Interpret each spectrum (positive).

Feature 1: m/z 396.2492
72.098/312|83.049/478 C5H7O+|101.060/1254 C5H9O2+|155.010/351|159.089/332|224.237/10000 C15H30N+|236.275/328|242.248/3125 C15H32NO+|322.215/456|378.238/399
Annotation?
C18H39NO6P+; most likely C18H38NO6P as [M+H]+. No structure assigned. Retention time: 6.0 min.

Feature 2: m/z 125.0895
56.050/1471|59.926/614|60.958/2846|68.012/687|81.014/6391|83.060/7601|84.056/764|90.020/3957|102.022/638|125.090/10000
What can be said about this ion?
Unassigned. Retention time: 7.4 min.

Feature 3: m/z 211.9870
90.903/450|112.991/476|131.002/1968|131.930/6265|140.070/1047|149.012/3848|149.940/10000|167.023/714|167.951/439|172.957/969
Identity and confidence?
Likely iron adduct ion: FeC3H11N3O2Cl+. Retention time: 2.7 min.

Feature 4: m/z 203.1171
121.958/508|133.035/333|144.081/10000 C10H10N+|145.008/536|161.030/1990|162.031/824|163.018/1221|181.029/609|186.092/361|192.116/211
Which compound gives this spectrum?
Tentatively N-Acetyltryptamine, CC(=O)NCCc1c[nH]c2ccccc12 or a related isomer (C12H14N2O, [M+H]+). Class: Indoles and derivatives. Retention time: 4.1 min.
Structure candidates for C12H14N2O [M+H]+, most likely first: N-Acetyltryptamine, CC(=O)NCCc1c[nH]c2ccccc12 (0.22) | none of these (0.78)

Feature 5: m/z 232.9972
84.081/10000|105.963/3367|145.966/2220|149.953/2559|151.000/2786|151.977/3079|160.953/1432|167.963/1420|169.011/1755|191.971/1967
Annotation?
Likely inorganic or metal-containing ion. Retention time: 4.5 min.

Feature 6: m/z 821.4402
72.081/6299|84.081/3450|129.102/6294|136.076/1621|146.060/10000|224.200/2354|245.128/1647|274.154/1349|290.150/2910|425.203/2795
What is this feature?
Small ions: 136.076 C8H10NO+, 129.102 C6H13N2O+, 84.081 C5H10N+, 72.081 C4H10N+. Possible markers: 136.076 (tyrosine immonium), 84.081 (lysine or pipecolate immonium). Retention time: 5.3 min.

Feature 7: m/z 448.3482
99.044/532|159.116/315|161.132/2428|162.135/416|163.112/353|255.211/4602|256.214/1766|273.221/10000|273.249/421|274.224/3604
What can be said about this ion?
Ion formula probably C28H47O4+. What was isolated is the M+1 isotope of that ion. Retention time: 7.3 min.

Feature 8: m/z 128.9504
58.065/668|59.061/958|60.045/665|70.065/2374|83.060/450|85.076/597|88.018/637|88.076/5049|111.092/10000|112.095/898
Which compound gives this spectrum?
Unassigned. Retention time: 10.8 min.

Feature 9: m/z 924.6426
71.086/1366 C5H11+|73.065/481 C4H9O+|85.101/1821 C6H13+|87.044/2286 C4H7O2+|89.060/10000 C4H9O2+|117.091/448 C6H13O2+|133.086/4146 C6H13O3+|177.113/344|320.330/274|485.115/310
What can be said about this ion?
Tentatively CCCCCCCCCCOCCOCCOCCOCCOCCOCCOCCOCCOCCOCCOCCOCCOCCOCCOCCOCCOCCO or a related isomer (C44H90O18, [M+NH4]+). Retention time: 7.1 min.
Structure candidates for C44H90O18 [M+NH4]+, most likely first: CCCCCCCCCCOCCOCCOCCOCCOCCOCCOCCOCCOCCOCCOCCOCCOCCOCCOCCOCCOCCO (0.41) | none of these (0.59)

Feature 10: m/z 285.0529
146.060/1196 C9H8NO+|159.092/270|188.071/10000 C11H10NO2+ from *C(Cc1c[nH]c2ccccc12)C(=O)O|203.081/240|205.097/723 C11H13N2O2+ from *NC(Cc1c[nH]c2ccccc12)C(=O)O|243.084/682|244.951/209|249.042/1429
Which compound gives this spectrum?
[M+H]+ of C11H12N2O5S, probably 3-(1H-indol-3-yl)-2-(sulfoamino)propanoic acid, O=C(O)C(Cc1c[nH]c2ccccc12)NS(=O)(=O)O. Retention time: 2.4 min.
Structure candidates for C11H12N2O5S [M+H]+, most likely first: 3-(1H-indol-3-yl)-2-(sulfoamino)propanoic acid, O=C(O)C(Cc1c[nH]c2ccccc12)NS(=O)(=O)O (0.72) | none of these (0.28)

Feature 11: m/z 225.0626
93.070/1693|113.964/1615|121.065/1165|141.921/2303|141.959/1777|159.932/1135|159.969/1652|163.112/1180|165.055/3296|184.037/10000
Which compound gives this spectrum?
Ranked ion formulas (unconfirmed): C6H14N2O5P+, score 0.54. Top candidate: [M+H]+ of C6H13N2O5P. Retention time: 3.3 min.

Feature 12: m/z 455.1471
123.044/2705 C7H7O2+|135.044/3213 C8H7O2+|137.023/5669 C7H5O3+|199.075/2462 C13H11O2+|215.070/2737 C13H11O3+|227.070/10000 C14H11O3+|237.055/6211 C15H9O3+|313.084/3513|331.096/2700 C21H15O4+|361.107/5352 C22H17O5+
Best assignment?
[M+H]+ of C28H22O6; best candidate, uncertain: delta-viniferin, Oc1ccc(C2Oc3ccc(C=Cc4cc(O)cc(O)c4)cc3C2c2cc(O)cc(O)c2)cc1. Class: 2-arylbenzofuran flavonoids. Retention time: 4.8 min.
Structure candidates for C28H22O6 [M+H]+, most likely first: delta-viniferin, Oc1ccc(C2Oc3ccc(C=Cc4cc(O)cc(O)c4)cc3C2c2cc(O)cc(O)c2)cc1 (0.63) | Oc1ccc(C2Oc3c(C=Cc4cc(O)cc(O)c4)cccc3C2c2cc(O)cc(O)c2)cc1 (0.07) | C=Cc1c(O)cc(-c2ccc3c(c2)C(c2cc(O)cc(O)c2)C(c2ccc(O)cc2)O3)cc1O (0.03) | none of these (0.27)

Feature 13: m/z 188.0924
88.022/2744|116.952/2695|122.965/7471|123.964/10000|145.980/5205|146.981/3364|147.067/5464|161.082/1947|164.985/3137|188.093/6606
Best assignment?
Ion formula C9H10N5+; adduct and structure open. This scan alone may not settle the call. Much of the strong signal is not assigned to this ion. Retention time: 8.2 min.

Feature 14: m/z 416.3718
60.045/6982 C2H6NO+|81.070/1860 C6H9+|83.086/2042 C6H11+|95.085/2566 C7H11+|109.101/2920 C8H13+|119.086/3748 C9H11+|338.342/10000 C22H44NO+|356.351/4670 C22H46NO2+|380.352/3398 C24H46NO2+|398.363/4487 C24H48NO3+
Annotation?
A weak lead: Cer 24:0;O3, C24H49NO4, [M+H]+. Retention time: 6.8 min.

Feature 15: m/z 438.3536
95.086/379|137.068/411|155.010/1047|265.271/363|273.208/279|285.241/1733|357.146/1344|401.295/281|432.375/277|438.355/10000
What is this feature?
Ion formula C24H49NNaO4+; adduct and structure open. This ion alone may not settle the call. Retention time: 6.7 min.

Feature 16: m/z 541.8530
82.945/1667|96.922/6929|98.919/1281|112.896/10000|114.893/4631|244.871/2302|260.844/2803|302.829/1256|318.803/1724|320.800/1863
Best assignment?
Likely inorganic or metal-containing ion. Retention time: 0.6 min.

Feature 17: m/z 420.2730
71.009/498|80.948/518|83.073/378|140.034/3538 C6H6NO3+|171.138/2988 C10H19O2+|179.900/465|182.058/2964 C9H10O4+•|225.931/569|420.274/10000 C24H38NO5+ (precursor)
Best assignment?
Ion formula probably C24H38NO5+. Retention time: 6.9 min.

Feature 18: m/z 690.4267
58.034/346|111.035/364|383.400/454 C24H51N2O+|462.293/1827 C23H41N3NaO5+|576.361/2246 C29H51N3NaO7+|615.228/516|616.304/452|690.428/10000 C35H61N3NaO9+ (precursor)
Identity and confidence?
Ion formula probably C35H61N3NaO9+. Class: Peptidomimetics. Retention time: 9.0 min.
Structure candidates for C35H61N3O9 [M+Na]+, most likely first: Enniatin A1, CCC(C)C1C(=O)OC(C(C)C)C(=O)N(C)C(C(C)CC)C(=O)OC(C(C)C)C(=O)N(C)C(C(C)C)C(=O)OC(C(C)C)C(=O)N1C (0.07) | Enniatin I, CCC(C)C1OC(=O)C(C(C)C)N(C)C(=O)C(C(C)C)OC(=O)C(C(C)C)N(C)C(=O)C(C(C)CC)OC(=O)C(C(C)C)N(C)C1=O (0.06) | CCC(C)C1NC(=O)C(C(C)CC)NC(=O)C(C(C)C)OC(=O)C(CC(C)C)OC(=O)C(CC(C)C)OC(=O)C(CC(C)C)NC1=O (in silico) (0.05) | none of these (0.82)

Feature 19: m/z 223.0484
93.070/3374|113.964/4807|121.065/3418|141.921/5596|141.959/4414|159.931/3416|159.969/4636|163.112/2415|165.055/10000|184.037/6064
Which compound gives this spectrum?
Unassigned. Retention time: 3.2 min.

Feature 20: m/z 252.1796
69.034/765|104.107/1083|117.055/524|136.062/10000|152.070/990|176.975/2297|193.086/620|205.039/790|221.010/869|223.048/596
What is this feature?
Small ions: 104.107 C5H14NO+. Retention time: 0.7 min.

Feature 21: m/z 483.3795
79.895/185|88.063/182|89.060/2333|133.086/1779|185.135/171|260.893/187|311.258/259 C19H35O3+|357.147/252|483.381/10000 C30H52NaO3+ (precursor)
Best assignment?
Ion formula probably C30H52NaO3+. Retention time: 8.5 min.

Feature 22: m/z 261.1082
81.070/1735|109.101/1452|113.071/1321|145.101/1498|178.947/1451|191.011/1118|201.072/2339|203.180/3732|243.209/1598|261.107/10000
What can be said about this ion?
Small ions: 145.101 C11H13+, 113.071 C5H9N2O+, 109.101 C8H13+, 81.070 C6H9+. Retention time: 7.5 min.

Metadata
Organism: Ceratotherium simum
Mass spectrometer: Q Exactive
Preparation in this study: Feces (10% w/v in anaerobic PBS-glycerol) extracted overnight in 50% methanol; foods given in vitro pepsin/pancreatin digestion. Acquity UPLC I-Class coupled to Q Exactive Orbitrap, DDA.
Method: LC-MS/MS, Q Exactive, DDA
Extract: 50% methanol
Material: feces
Project: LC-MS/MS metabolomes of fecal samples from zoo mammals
Keywords: Feces
